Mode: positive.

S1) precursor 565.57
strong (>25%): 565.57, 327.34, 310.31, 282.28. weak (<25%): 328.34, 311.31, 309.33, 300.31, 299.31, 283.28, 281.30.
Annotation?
Likely N-[2-(hexadecanoylamino)ethyl]octadecanamide, CCCCCCCCCCCCCCCCCC(=O)NCCNC(=O)CCCCCCCCCCCCCCC or a close isomer (C36H72N2O2, [M+H]+). Likely class: Fatty Acyls. Estimated probability 0.73. Retention 338 s.
Chance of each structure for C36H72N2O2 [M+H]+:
N-[2-(hexadecanoylamino)ethyl]octadecanamide, CCCCCCCCCCCCCCCCCC(=O)NCCNC(=O)CCCCCCCCCCCCCCC: 0.73
something else: 0.27

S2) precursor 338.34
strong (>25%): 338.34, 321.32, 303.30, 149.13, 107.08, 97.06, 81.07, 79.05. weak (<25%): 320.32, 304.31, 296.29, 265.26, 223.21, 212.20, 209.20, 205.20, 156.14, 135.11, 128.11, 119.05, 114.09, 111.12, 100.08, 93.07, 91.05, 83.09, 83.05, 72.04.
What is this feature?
Ion formula probably C22H44NO+. Estimated probability 0.81. Retention 318 s.

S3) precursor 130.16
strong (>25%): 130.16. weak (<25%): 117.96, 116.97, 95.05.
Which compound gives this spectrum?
Ion formula probably C8H20N+. Retention 372 s.

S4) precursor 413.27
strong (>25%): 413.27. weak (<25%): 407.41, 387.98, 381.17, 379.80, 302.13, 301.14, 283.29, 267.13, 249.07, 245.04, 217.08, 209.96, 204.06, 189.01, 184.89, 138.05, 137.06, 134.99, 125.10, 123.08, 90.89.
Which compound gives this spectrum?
Composition C24H38NaO4+; not identified further. This scan alone may not settle the call. Retention 313 s.

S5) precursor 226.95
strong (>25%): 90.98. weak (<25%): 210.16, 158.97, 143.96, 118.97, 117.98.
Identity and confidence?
Probably not a sample metabolite as such: salt cluster ion, C3HO4F3Na3+. This scan alone may not settle the call. Estimated probability 0.92. Retention 453 s.

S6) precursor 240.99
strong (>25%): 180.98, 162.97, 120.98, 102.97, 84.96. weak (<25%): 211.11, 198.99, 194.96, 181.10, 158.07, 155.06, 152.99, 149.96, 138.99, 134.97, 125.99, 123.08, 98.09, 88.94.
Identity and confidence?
Likely inorganic or metal-containing ion. Estimated probability 0.80. Retention 218 s.

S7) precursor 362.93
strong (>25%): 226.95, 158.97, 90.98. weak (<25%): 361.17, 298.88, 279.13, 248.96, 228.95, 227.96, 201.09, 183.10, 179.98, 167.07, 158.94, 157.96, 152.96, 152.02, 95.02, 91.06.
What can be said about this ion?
Likely inorganic or metal-containing ion. Estimated probability 0.80. Retention 456 s.

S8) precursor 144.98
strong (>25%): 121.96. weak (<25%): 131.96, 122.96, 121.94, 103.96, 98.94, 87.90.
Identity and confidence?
Probably not a sample metabolite as such: iron adduct ion, FeC3H7NO2+. This scan alone may not settle the call. Estimated probability 0.93. Retention 344 s.

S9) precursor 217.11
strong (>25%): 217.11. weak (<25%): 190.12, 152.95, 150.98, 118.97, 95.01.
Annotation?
Likely inorganic or metal-containing ion. This scan alone may not settle the call. Estimated probability 0.53. Retention 373 s.

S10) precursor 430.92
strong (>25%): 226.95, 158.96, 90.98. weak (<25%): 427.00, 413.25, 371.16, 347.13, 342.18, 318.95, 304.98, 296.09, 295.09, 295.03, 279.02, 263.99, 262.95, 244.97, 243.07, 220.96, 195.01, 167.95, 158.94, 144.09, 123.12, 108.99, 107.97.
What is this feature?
Likely inorganic or metal-containing ion. Estimated probability 0.80. Retention 448 s.

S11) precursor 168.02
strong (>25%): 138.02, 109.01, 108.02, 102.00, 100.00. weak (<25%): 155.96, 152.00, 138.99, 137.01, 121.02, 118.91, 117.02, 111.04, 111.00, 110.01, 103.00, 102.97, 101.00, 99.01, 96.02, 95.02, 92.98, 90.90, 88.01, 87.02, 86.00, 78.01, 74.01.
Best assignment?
Probably not a sample metabolite as such: magnesium adduct ion, MgC5H8N2OS+. Estimated probability 0.67. Retention 201 s.

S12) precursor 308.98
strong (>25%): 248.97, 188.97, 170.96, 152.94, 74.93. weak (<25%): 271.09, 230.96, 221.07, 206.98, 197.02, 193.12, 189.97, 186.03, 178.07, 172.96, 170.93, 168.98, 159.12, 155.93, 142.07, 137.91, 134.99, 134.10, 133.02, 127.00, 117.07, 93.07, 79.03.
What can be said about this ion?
Likely inorganic or metal-containing ion. Estimated probability 0.80. Retention 216 s.

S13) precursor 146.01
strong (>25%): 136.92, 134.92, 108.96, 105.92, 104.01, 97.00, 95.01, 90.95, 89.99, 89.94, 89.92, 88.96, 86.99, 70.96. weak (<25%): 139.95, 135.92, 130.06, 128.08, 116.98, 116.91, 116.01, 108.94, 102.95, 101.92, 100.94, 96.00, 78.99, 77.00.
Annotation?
Likely inorganic or metal-containing ion. This scan alone may not settle the call. Estimated probability 0.57. Retention 197 s.

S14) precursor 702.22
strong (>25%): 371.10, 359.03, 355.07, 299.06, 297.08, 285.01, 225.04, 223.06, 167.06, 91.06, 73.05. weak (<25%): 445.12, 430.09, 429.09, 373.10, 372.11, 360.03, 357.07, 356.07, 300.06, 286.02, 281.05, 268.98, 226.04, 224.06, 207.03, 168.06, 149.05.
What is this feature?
Likely siloxane background ion. Estimated probability 0.95. Retention 322 s.

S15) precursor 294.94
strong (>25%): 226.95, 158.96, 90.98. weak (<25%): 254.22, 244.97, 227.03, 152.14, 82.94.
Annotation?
Probably not a sample metabolite as such: salt cluster ion, C4O4F6Na3+. Estimated probability 0.97. Retention 459 s.

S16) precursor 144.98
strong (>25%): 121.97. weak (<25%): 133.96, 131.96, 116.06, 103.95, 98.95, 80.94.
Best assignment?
Probably not a sample metabolite as such: chromium adduct ion, CrC2H7NO3+. This scan alone may not settle the call. Estimated probability 0.79. Retention 445 s.

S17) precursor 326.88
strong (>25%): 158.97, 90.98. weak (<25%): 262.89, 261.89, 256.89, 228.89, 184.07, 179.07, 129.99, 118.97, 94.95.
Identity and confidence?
Probably not a sample metabolite as such: salt cluster ion, C2H6O6Cl2Na4K+. This scan alone may not settle the call. Estimated probability 0.93. Retention 451 s.

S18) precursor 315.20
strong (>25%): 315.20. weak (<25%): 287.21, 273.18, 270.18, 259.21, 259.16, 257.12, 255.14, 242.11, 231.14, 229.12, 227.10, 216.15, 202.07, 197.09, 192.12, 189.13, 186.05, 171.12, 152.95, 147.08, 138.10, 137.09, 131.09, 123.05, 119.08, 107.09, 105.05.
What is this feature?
Ion formula probably C20H27O3+. This scan alone may not settle the call. Estimated probability 0.65. Retention 238 s.

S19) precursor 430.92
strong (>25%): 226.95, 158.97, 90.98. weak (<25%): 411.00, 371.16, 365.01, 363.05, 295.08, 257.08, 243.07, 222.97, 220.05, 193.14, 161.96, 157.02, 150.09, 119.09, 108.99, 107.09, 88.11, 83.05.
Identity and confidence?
Likely inorganic or metal-containing ion. Estimated probability 0.80. Retention 424 s.

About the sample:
MS platform: Maxis II HD Bruker q-TOF
Preparation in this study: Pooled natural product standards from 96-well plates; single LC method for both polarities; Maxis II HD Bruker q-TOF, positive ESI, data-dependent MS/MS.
Sample metadata: run type: standard
Title: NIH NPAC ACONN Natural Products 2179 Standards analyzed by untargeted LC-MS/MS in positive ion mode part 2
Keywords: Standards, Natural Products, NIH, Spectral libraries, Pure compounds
